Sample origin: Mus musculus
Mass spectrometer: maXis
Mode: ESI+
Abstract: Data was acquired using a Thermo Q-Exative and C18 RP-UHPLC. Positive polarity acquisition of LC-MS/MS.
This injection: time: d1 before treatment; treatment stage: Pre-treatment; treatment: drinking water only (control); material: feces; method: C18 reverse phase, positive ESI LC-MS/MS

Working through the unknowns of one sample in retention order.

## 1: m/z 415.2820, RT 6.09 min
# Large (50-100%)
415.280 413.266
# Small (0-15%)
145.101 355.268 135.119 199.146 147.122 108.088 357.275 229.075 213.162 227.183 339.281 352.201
Ion formula C24H40NaO4+; adduct and structure open.

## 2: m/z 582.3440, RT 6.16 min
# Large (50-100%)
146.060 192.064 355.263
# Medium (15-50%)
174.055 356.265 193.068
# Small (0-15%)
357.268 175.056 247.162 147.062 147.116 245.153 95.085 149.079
Likely formula C34H47NO7 ([M+H]+, ion C34H48NO7+). Class: Steroids and steroid derivatives. This scan alone may not settle the call. (p = 0.90).
Peak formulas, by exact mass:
95.085: C7H11+
146.060: C9H8NO+
147.116: C11H15+
174.055: C10H8NO2+
245.153: C16H21O2+
355.263: C24H35O2+
Chance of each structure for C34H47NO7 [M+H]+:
CC(CCC(=O)O)C1CCC2C3C(O)CC4CC(OC(=O)CC5C(=O)Nc6ccccc65)CCC4(C)C3CC(O)C12C (in silico), p=0.13
not listed, p=0.87

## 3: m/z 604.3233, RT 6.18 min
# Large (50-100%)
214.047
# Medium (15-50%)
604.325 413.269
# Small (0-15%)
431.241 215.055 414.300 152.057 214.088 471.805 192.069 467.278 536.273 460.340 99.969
Likely formula C34H47NO7 ([M+Na]+, ion C34H47NNaO7+). Class: Steroids and steroid derivatives. Another ion of the same compound would help confirm this. (p = 0.84).
Peak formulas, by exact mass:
214.047: C10H9NNaO3+
215.055: C9H11O6+
413.269: C26H37O4+
414.300: C26H40NO3+
604.325: C34H47NNaO7+ precursor

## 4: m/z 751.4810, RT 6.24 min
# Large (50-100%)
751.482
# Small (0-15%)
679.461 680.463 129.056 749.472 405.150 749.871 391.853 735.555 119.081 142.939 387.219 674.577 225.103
Tentative composition C36H72NaO14+. Another ion of the same compound would help confirm this. (p = 0.76)

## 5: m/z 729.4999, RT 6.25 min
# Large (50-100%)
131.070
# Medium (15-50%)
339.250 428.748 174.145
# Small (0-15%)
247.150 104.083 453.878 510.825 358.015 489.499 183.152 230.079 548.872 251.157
Tentative composition C36H73O14+. This scan alone may not settle the call.

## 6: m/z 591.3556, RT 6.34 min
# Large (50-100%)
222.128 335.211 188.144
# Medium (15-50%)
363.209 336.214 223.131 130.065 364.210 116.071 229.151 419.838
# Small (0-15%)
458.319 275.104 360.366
Tentative composition C34H47N4O5+. (p = 0.63).
Peak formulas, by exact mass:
130.065: C9H8N+
188.144: C13H18N+
222.128: C16H16N+
275.104: C14H15N2O4+
335.211: C22H27N2O+
458.319: C32H42O2+•

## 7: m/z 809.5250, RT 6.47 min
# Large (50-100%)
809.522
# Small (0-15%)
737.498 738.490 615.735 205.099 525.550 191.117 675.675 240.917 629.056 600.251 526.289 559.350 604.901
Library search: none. No confident formula.

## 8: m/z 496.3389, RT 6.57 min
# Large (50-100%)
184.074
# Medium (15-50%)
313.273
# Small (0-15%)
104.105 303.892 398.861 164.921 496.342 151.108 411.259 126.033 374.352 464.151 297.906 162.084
Tentative composition C24H51NO7P+.

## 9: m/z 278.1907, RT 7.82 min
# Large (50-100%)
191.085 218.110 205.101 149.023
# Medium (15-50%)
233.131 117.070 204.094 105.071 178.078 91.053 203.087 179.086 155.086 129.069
Ion formula C20H24N+; adduct and structure open. This scan alone may not settle the call. (p = 0.98).
Peak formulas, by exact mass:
91.053: C7H7+
105.071: C8H9+
117.070: C9H9+
129.069: C10H9+
155.086: C12H11+
178.078: C14H10+•
191.085: C15H11+
205.101: C16H13+
233.131: C18H17+

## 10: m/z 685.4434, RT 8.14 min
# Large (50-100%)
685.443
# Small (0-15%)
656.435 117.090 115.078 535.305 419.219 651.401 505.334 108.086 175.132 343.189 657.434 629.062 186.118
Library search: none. No confident formula.

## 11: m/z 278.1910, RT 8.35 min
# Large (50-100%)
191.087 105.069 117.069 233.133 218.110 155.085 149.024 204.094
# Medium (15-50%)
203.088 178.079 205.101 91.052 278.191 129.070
Ion formula C20H24N+; adduct and structure open. (p = 1.00).
Peak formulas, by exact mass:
105.069: C8H9+
117.069: C9H9+
129.070: C10H9+
155.085: C12H11+
205.101: C16H13+
218.110: C17H14+•
233.133: C18H17+
278.191: C20H24N+ precursor

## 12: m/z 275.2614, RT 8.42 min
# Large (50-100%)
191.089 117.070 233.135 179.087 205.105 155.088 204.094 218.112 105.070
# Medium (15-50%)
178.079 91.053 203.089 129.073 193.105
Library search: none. No confident formula.

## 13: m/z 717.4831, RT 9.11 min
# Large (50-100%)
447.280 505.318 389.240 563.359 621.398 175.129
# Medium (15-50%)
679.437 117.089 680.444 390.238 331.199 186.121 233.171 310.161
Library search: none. No confident formula.

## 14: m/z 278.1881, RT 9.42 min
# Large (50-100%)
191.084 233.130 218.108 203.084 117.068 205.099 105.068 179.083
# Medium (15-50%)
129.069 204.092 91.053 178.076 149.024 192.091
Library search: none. No confident formula. Neutral losses: C2H7N to 233.130. Low-mass fragments fit 129.069 C10H9+.

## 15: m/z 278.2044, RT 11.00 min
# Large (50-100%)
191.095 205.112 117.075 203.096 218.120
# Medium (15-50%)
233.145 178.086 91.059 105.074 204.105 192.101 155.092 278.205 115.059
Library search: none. No confident formula. Neutral losses: C2H7N to 233.145.

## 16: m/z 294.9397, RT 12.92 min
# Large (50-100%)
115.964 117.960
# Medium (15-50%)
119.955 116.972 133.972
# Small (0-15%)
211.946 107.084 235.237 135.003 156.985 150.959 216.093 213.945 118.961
Likely inorganic or metal-containing ion. (p = 0.65)

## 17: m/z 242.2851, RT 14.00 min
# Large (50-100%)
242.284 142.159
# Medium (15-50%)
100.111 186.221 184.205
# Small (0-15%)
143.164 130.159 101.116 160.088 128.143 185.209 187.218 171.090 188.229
Ion formula C16H36N+; adduct and structure open. Class: Organonitrogen compounds. This scan alone may not settle the call. (p = 0.97).
Peak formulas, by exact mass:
100.111: C6H14N+
128.143: C8H18N+
130.159: C8H20N+
142.159: C9H20N+
186.221: C12H28N+
242.284: C16H36N+ precursor
